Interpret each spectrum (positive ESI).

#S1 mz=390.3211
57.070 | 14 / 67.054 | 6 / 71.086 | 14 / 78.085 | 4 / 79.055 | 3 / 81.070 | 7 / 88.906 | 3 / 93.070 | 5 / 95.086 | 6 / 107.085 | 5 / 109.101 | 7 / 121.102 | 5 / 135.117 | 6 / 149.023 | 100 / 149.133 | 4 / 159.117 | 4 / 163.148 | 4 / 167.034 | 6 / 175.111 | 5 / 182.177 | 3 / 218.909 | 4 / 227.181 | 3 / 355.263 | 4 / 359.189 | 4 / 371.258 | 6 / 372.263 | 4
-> Composition C21H44NO5+; not identified further. A better scan would help confirm this. Elutes at 5.1 min.

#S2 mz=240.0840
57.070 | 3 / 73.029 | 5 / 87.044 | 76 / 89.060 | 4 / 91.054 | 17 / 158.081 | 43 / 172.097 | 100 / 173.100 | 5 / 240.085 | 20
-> Tentative composition C9H15NNaO5+. This ion alone may not settle the call. Estimated probability 0.85. Elutes at 5.1 min.
Peak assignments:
  m/z 73.029 C3H5O2+
  m/z 87.044 C4H7O2+
  m/z 91.054 C7H7+
  m/z 158.081 C7H12NO3+
  m/z 172.097 C8H14NO3+
  m/z 240.085 C9H15NNaO5+ (precursor)

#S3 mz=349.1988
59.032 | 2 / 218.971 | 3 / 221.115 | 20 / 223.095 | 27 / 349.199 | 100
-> Tentative composition C18H30NaO5+. Estimated probability 0.72. Elutes at 5.2 min.
Peak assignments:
  m/z 221.115 C11H18NaO3+
  m/z 223.095 C10H16NaO4+
  m/z 349.199 C18H30NaO5+ (precursor)

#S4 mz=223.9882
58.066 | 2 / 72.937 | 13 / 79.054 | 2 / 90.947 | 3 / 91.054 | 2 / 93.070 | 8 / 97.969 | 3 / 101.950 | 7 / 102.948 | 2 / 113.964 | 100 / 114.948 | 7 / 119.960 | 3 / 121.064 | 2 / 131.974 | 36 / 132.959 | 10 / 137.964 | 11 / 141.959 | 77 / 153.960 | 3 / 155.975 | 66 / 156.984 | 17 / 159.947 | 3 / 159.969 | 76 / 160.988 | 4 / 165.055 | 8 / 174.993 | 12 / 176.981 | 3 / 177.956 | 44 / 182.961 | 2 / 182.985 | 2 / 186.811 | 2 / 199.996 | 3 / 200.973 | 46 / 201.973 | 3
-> Likely inorganic or metal-containing ion. Estimated probability 0.80. Elutes at 5.1 min.

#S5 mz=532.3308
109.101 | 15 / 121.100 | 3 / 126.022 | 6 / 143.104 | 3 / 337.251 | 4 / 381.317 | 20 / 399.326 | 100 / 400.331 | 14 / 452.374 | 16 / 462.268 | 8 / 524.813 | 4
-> Composition C27H50NO7S+; not identified further. A better scan would help confirm this. Elutes at 5.1 min.

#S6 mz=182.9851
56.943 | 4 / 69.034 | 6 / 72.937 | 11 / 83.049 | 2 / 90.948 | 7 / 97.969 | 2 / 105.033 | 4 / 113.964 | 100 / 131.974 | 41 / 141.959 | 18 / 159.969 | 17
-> Likely inorganic or metal-containing ion. Estimated probability 0.80. Elutes at 5.0 min.

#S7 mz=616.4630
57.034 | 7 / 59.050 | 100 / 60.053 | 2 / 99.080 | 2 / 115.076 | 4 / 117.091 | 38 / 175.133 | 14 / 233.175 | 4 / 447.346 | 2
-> Likely PPG (10), CC(O)COC(C)COC(C)COC(C)COC(C)COC(C)COC(C)COC(C)COC(C)COC(C)CO (C30H62O11, [M+NH4]+). Likely class: Organooxygen compounds. Estimated probability 0.81. Elutes at 5.2 min.
Ranked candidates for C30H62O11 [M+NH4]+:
  PPG (10), CC(O)COC(C)COC(C)COC(C)COC(C)COC(C)COC(C)COC(C)COC(C)COC(C)CO: 81%
  CC(O)COC(C)COC(C)COC(C)COC(C)COCC(C)OCC(C)OCC(C)OCC(C)OCC(C)O: 6%
  none of these: 13%
Peak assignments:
  m/z 57.034 C3H5O+
  m/z 59.050 C3H7O+
  m/z 115.076 C6H11O2+
  m/z 117.091 C6H13O2+
  m/z 175.133 C9H19O3+
  m/z 233.175 C12H25O4+

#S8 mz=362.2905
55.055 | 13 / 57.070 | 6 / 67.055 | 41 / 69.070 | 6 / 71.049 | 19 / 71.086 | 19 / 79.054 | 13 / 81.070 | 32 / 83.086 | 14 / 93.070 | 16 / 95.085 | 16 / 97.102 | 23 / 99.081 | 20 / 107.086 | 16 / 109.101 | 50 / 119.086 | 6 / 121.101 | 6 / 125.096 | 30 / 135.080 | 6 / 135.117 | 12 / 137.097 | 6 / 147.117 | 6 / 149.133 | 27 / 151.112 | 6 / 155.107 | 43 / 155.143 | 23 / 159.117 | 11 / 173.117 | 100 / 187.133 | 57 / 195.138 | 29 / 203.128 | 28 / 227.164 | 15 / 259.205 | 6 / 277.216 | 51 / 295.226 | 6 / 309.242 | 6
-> Likely formula C19H36O5 ([M+NH4]+, ion C19H40NO5+). Estimated probability 0.98. Elutes at 5.1 min.
Peak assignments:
  m/z 55.055 C4H7+
  m/z 57.070 C4H9+
  m/z 67.055 C5H7+
  m/z 69.070 C5H9+
  m/z 71.049 C4H7O+
  m/z 71.086 C5H11+
  m/z 79.054 C6H7+
  m/z 81.070 C6H9+
  m/z 83.086 C6H11+
  m/z 93.070 C7H9+
  m/z 95.085 C7H11+
  m/z 97.102 C7H13+
  m/z 99.081 C6H11O+
  m/z 107.086 C8H11+
  m/z 109.101 C8H13+
  m/z 119.086 C9H11+
  m/z 121.101 C9H13+
  m/z 125.096 C8H13O+
  m/z 135.080 C9H11O+
  m/z 135.117 C10H15+
  m/z 137.097 C9H13O+
  m/z 147.117 C11H15+
  m/z 149.133 C11H17+
  m/z 151.112 C10H15O+
  m/z 155.107 C9H15O2+
  m/z 155.143 C10H19O+
  m/z 159.117 C12H15+
  m/z 173.117 C9H17O3+
  m/z 187.133 C10H19O3+
  m/z 195.138 C12H19O2+
  m/z 203.128 C10H19O4+
  m/z 259.205 C18H27O+
  m/z 277.216 C18H29O2+
  m/z 295.226 C18H31O3+
  m/z 309.242 C19H33O3+

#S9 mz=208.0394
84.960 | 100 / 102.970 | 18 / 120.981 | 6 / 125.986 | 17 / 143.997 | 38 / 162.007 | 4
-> Reads as calcium adduct ion (CaC7H10N3O2+). Estimated probability 0.80. Elutes at 5.2 min.

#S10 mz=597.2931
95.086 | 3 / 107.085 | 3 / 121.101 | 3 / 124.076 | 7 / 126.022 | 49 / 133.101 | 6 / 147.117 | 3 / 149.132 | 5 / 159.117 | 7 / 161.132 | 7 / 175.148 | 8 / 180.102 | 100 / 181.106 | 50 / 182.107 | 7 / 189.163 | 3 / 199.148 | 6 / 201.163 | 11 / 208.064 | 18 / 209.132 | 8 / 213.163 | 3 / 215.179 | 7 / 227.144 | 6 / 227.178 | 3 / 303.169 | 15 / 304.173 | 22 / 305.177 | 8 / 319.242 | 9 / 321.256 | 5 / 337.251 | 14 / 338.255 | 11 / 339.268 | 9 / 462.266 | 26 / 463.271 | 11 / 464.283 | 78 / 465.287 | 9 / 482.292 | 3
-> Tentative composition C36H41N2O6+. This spectrum alone may not be enough to confirm it. Estimated probability 0.58. Elutes at 5.1 min.
Peak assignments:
  m/z 124.076 C7H10NO+
  m/z 133.101 C10H13+
  m/z 149.132 C11H17+
  m/z 159.117 C12H15+
  m/z 161.132 C12H17+
  m/z 175.148 C13H19+
  m/z 180.102 C10H14NO2+
  m/z 199.148 C15H19+
  m/z 201.163 C15H21+
  m/z 208.064 C13H8N2O+•
  m/z 209.132 C16H17+
  m/z 215.179 C16H23+
  m/z 227.144 C16H19O+
  m/z 303.169 C17H23N2O3+
  m/z 319.242 C24H31+
  m/z 337.251 C24H33O+
  m/z 339.268 C24H35O+
  m/z 462.266 C32H34N2O+•
  m/z 464.283 C32H36N2O+•

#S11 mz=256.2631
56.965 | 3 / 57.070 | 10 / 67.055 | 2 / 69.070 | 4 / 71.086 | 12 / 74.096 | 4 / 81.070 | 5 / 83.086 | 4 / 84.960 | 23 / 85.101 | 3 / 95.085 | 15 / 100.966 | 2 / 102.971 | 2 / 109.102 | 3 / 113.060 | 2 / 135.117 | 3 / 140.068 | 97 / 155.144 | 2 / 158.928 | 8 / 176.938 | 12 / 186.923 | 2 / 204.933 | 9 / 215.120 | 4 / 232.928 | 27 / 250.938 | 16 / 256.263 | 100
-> Tentative composition C16H34NO+. This ion alone may not settle the call. Some main peaks are unassigned, so the spectrum may be mixed. Elutes at 5.2 min.

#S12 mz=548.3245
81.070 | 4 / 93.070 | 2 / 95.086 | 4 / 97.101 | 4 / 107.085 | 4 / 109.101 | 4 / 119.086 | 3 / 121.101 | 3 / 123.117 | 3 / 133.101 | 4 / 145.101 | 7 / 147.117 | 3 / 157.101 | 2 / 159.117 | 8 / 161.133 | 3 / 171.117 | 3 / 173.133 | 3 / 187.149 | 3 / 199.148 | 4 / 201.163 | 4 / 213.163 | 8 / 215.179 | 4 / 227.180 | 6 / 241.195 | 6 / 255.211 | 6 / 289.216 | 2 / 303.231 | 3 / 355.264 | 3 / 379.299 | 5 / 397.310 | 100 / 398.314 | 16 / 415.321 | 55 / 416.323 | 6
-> Likely formula C27H46O8S ([M+NH4]+, ion C27H50NO8S+). Elutes at 5.0 min.

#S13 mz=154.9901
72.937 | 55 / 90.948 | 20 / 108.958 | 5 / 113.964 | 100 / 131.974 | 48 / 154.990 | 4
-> Likely inorganic or metal-containing ion. Estimated probability 0.80. Elutes at 5.0 min.

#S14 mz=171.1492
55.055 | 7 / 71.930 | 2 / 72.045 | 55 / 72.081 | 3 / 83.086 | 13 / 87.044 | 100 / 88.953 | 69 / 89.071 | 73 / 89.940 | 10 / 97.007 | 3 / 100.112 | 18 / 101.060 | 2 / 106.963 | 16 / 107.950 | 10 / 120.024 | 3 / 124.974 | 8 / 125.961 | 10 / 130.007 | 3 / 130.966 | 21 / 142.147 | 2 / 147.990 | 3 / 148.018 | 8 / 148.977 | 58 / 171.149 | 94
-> Likely formula C9H18N2O ([M+H]+, ion C9H19N2O+). Some main peaks are unassigned, so the spectrum may be mixed. Elutes at 5.2 min.

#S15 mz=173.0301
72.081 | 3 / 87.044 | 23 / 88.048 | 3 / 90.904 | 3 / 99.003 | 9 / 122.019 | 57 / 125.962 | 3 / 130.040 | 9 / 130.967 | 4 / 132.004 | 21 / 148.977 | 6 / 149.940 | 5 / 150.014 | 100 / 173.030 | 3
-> No confident match or formula. Elutes at 5.2 min.

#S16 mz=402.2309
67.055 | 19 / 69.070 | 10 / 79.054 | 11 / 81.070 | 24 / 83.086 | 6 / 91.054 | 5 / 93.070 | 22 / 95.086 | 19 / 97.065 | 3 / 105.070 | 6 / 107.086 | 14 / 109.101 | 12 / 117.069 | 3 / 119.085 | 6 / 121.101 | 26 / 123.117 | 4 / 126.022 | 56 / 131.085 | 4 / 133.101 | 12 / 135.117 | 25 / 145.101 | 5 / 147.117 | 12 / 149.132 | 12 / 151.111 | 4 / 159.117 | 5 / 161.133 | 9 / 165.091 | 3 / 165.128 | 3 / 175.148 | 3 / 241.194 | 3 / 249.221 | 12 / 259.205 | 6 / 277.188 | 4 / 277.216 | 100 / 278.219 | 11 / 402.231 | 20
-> A weak lead: FA 18:3;O amide of taurine, C20H35NO5S, [M+H]+. Estimated probability 0.62. Elutes at 5.2 min.
Peak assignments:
  m/z 67.055 C5H7+
  m/z 69.070 C5H9+
  m/z 79.054 C6H7+
  m/z 81.070 C6H9+
  m/z 83.086 C6H11+
  m/z 91.054 C7H7+
  m/z 93.070 C7H9+
  m/z 95.086 C7H11+
  m/z 105.070 C8H9+
  m/z 107.086 C8H11+
  m/z 109.101 C8H13+
  m/z 119.085 C9H11+
  m/z 121.101 C9H13+
  m/z 126.022 C2H8NO3S+
  m/z 133.101 C10H13+
  m/z 135.117 C10H15+
  m/z 145.101 C11H13+
  m/z 147.117 C11H15+
  m/z 149.132 C11H17+
  m/z 159.117 C12H15+
  m/z 161.133 C12H17+
  m/z 249.221 C17H29O+
  m/z 259.205 C18H27O+
  m/z 277.216 C18H29O2+
  m/z 402.231 C20H36NO5S+ (precursor)

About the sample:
Species: Mus musculus
Mass spectrometer: Q Exactive
Preparation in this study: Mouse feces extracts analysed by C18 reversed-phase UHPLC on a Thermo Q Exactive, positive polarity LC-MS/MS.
Material: feces
Medium: high-fat diet
Project: SEED - Fpr1
Accession: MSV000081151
